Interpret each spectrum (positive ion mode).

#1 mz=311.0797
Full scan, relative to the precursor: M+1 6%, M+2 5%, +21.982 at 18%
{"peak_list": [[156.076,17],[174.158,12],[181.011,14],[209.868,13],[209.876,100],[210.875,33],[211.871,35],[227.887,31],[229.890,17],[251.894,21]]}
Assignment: Tentative composition C12H15N4O4S+. Some main peaks are unassigned, so the spectrum may be mixed. RT 17.7 min. CE 15.

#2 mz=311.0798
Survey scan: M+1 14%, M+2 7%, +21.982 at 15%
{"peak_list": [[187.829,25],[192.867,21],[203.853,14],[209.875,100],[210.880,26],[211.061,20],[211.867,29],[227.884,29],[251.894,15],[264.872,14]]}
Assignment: Tentative composition C12H15N4O4S+. A better scan would help confirm this. Some main peaks are unassigned, so the spectrum may be mixed. RT 18.1 min. CE 15.

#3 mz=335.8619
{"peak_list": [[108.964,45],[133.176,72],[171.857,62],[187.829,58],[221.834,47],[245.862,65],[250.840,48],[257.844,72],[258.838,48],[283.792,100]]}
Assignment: No confident formula. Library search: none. The spectrum may be mixed. RT 17.8 min. CE 15.

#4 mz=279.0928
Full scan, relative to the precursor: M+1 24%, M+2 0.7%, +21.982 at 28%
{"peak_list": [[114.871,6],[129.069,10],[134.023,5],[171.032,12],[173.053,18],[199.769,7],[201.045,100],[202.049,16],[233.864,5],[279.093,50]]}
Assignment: Composition C18H16OP+; not identified further. A better scan would help confirm this. RT 17.5 min. CE 15.

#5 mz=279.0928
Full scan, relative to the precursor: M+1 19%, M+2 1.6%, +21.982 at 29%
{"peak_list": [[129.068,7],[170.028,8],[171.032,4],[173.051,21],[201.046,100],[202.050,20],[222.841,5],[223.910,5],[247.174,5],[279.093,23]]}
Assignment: [M+H]+ of C18H15OP; best candidate, uncertain: Triphenylphosphine oxide, O=P(c1ccccc1)(c1ccccc1)c1ccccc1. Class: Benzene and substituted derivatives. A better scan would help confirm this. RT 18.4 min. CE 15.
Possible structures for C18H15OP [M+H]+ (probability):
  Triphenylphosphine oxide, O=P(c1ccccc1)(c1ccccc1)c1ccccc1, p=0.54
  other, p=0.46

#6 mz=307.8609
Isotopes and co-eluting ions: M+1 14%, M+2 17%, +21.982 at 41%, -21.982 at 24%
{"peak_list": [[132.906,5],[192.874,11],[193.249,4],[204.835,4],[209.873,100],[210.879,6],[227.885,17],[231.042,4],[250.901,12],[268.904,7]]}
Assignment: Reads as inorganic or metal-containing ion. A better scan would help confirm this. RT 17.5 min. CE 15.

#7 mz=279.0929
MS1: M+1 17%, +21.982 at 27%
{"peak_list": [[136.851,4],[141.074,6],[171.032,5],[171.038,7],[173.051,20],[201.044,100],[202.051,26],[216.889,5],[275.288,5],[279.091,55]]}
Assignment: Tentative composition C18H16OP+. A better scan would help confirm this. RT 18.1 min. CE 15.

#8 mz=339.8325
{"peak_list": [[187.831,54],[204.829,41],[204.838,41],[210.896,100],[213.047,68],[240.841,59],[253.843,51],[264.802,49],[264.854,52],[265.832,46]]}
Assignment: Neutral losses: C2H5NO2 to 264.802. No confident formula. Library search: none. The spectrum may be mixed. RT 18.3 min. CE 15.

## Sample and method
Instrument: Waters SYNAPT G2-S
